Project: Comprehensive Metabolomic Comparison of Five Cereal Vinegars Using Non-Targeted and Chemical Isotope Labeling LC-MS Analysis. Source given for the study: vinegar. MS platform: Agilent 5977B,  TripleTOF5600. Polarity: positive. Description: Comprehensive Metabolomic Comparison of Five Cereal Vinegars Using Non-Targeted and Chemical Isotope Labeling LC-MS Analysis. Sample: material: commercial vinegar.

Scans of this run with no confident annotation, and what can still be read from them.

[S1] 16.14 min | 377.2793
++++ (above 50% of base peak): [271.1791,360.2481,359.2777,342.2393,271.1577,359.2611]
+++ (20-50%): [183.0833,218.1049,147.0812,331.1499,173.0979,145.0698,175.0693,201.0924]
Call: Formula: undetermined. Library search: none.

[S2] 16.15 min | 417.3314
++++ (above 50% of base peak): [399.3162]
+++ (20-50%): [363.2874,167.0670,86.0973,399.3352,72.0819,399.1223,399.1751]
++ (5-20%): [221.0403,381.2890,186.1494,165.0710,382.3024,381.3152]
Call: By mass alone: 86.0973 C5H12N+, 72.0819 C4H10N+. Possible markers: 86.0973 (leucine or isoleucine immonium). Formula: undetermined. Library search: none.

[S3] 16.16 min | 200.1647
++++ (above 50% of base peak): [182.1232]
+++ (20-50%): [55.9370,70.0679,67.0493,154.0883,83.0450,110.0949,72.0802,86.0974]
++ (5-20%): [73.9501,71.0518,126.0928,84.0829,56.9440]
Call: Ion formula probably C11H22NO2+. Much of the strong signal is not assigned to this ion.

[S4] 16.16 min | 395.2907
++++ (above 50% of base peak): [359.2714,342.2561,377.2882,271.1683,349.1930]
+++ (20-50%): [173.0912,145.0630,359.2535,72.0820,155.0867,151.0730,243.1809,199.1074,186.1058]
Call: Neutral losses: 2 H2O to 359.2714. By mass alone: 155.0867 C12H11+, 72.0820 C4H10N+. Formula: undetermined. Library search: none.

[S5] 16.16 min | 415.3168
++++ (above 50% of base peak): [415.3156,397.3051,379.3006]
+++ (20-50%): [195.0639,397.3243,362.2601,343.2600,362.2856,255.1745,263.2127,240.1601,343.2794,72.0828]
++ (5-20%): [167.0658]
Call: Neutral losses: H2O to 397.3051. Formula: undetermined. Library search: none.

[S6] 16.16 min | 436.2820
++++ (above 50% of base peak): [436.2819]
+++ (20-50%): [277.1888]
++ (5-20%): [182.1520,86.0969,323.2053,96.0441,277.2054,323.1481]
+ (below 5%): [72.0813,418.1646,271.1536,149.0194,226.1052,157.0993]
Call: By mass alone: 86.0969 C5H12N+, 72.0813 C4H10N+. Possible markers: 86.0969 (leucine or isoleucine immonium). Formula: undetermined. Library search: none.

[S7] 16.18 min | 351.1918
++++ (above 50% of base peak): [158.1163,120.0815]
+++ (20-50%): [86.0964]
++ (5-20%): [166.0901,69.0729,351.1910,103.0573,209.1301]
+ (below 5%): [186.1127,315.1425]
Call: Ion formula probably C18H27N2O5+. This ion alone may not settle the call.

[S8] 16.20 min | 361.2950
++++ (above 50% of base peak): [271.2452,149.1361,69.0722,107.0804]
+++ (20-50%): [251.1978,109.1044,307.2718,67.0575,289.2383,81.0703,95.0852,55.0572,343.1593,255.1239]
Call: By mass alone: 107.0804 C3H11N2O2+, 95.0852 C7H11+, 81.0703 C6H9+. Formula: undetermined. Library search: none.

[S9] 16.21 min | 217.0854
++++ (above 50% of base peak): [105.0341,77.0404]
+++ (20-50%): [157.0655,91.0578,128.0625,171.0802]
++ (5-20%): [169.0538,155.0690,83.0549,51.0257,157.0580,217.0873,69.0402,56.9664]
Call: Ion C13H13O3+, likely [M+H]+ of C13H12O3; structure open. A better scan would help confirm this. (p = 0.77).
Fragment ions: 217.0873 C13H13O3+ (precursor); 171.0802 C12H11O+ (CH2O2 lost); 157.0655 C11H9O+ (C2H4O2 lost); 128.0625 C10H8+•; 105.0341 C7H5O+

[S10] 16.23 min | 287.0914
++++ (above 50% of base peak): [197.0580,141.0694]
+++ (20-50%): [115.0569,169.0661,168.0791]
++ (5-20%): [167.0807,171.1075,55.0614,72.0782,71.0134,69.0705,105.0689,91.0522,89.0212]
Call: Composition C16H15O5+; not identified further.

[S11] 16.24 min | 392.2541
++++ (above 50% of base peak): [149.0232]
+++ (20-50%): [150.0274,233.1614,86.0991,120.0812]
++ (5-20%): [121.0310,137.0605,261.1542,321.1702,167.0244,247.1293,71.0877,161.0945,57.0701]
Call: By mass alone: 120.0812 C8H10N+, 57.0701 C4H9+. Possible markers: 120.0812 (phenylalanine immonium). Formula: undetermined. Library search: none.

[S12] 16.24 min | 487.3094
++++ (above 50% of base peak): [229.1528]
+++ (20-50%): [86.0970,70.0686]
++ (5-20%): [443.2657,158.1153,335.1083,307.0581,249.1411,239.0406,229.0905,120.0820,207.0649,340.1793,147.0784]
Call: By mass alone: 120.0820 C8H10N+, 86.0970 C5H12N+. Possible markers: 86.0970 (leucine or isoleucine immonium). Formula: undetermined. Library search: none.

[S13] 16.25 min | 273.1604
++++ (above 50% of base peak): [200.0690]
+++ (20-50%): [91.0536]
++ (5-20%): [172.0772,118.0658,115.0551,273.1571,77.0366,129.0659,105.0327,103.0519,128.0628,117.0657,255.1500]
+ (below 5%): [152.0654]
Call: By mass alone: 118.0658 C8H8N+, 115.0551 C9H7+. Formula: undetermined. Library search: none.

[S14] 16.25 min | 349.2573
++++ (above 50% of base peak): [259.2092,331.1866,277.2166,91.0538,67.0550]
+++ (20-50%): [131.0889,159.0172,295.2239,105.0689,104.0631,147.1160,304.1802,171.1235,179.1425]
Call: By mass alone: 91.0538 C7H7+, 67.0550 C5H7+. Possible markers: 91.0538 (benzyl or tropylium). Formula: undetermined. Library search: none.

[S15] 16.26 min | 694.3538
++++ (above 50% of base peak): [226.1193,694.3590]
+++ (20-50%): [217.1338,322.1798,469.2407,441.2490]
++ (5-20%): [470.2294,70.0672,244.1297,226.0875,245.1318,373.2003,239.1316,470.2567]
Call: Ranked ion formulas (unconfirmed): C34H52N3O12+ (score 0.10, explains 89%). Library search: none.

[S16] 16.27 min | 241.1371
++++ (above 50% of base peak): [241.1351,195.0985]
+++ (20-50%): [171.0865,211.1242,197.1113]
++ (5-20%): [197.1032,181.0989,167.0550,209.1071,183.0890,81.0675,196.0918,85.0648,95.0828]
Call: Formula: undetermined. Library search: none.

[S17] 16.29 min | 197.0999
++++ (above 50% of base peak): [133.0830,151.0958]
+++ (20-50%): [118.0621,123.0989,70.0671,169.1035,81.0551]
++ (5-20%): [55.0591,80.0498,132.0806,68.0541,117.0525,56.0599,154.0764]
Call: Composition C10H14NO3+; not identified further. The selected precursor is its M+1 isotope peak.

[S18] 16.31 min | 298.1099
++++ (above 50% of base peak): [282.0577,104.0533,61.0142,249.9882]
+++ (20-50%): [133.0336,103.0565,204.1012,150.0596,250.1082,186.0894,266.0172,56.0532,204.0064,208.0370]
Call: Ion C14H20NO4S+, likely [M+H]+ of C14H19NO4S; structure open. Much of the strong signal is not assigned to this ion.

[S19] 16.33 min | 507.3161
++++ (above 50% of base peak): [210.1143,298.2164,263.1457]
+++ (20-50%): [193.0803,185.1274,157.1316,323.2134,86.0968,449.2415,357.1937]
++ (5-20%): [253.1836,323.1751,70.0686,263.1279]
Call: By mass alone: 86.0968 C5H12N+. Possible markers: 86.0968 (leucine or isoleucine immonium). Formula: undetermined. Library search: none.

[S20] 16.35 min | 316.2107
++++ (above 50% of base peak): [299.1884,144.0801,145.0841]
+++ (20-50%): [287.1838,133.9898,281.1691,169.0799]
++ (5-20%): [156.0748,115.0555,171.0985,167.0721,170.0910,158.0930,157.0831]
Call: Ion formula probably C19H27N2O2+. The selected precursor is its M+1 isotope peak.

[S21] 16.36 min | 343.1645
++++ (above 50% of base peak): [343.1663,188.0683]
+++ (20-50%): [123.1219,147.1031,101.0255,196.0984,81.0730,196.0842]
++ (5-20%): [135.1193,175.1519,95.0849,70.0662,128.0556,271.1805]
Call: By mass alone: 70.0662 C4H8N+. Possible markers: 70.0662 (proline immonium). Formula: undetermined. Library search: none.

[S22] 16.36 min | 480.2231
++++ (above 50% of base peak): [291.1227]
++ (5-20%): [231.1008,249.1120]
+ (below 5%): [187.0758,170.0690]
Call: Ion C24H34NO9+, likely [M+NH4]+ of C24H30O9; structure open. (p = 0.78).
Fragment ions: 291.1227 C16H19O5+; 249.1120 C14H17O4+; 231.1008 C14H15O3+; 187.0758 C12H11O2+
Structure candidates for C24H30O9 [M+NH4]+, most likely first: COc1cc(C2c3c(cc(OC)c(O)c3OC)CC(COC(C)=O)C2CO)cc(OC)c1O (in silico), p=12%; COc1cc(C2c3c(cc(OC)c(O)c3OC)CC(CO)C2COC(C)=O)cc(OC)c1O (in silico), p=4%; something else, p=84%

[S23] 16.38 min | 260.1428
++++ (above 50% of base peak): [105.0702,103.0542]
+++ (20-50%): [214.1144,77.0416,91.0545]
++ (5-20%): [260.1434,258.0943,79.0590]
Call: Ion C19H18N+, likely [M]+ of C19H18N; structure open. (p = 0.90).
Fragment ions: 260.1434 C19H18N+ (precursor); 105.0702 C8H9+; 103.0542 C8H7+; 91.0545 C7H7+

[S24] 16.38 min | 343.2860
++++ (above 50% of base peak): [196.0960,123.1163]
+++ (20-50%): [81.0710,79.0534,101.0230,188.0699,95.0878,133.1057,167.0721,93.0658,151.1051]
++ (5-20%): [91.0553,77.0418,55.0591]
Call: By mass alone: 101.0230 C4H5O3+, 91.0553 C7H7+, 81.0710 C6H9+. Possible markers: 91.0553 (benzyl or tropylium). Formula: undetermined. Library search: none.

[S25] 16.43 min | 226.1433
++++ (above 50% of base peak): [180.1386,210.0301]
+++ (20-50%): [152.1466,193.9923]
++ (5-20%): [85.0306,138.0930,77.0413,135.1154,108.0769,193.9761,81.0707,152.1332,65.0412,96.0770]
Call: Ion C12H20NO3+, likely [M+H]+ of C12H19NO3; structure open. Much of the strong signal is not assigned to this ion.

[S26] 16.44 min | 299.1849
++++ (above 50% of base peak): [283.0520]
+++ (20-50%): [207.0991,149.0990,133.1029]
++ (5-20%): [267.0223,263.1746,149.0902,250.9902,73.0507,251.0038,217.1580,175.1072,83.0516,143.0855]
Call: By mass alone: 143.0855 C11H11+. Formula: undetermined. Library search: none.

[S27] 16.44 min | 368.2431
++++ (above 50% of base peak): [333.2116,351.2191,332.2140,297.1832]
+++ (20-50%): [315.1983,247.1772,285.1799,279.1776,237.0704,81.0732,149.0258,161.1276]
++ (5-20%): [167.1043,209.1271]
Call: Composition C20H34NO5+; not identified further.

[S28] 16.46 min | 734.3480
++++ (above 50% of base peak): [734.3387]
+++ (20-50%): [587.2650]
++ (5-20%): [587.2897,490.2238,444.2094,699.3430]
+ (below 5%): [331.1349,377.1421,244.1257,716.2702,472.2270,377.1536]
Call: Ranked ion formulas (unconfirmed): C39H53NNaO11+ (score 0.09, explains 95%). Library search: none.

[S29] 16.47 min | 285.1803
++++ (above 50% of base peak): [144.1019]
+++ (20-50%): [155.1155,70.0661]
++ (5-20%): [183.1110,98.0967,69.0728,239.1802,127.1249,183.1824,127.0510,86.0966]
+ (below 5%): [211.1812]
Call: Ranked ion formulas (unconfirmed): C14H25N2O4+ (score 0.75, explains 48%). If right, neutral C14H24N2O4, [M+H]+. Assuming C14H25N2O4+: fragment formulas: 211.1812 C12H23N2O+, 144.1019 C7H14NO2+, 127.0510 C5H7N2O2+, 98.0967 C6H12N+, 86.0966 C5H12N+, 70.0661 C4H8N+. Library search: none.
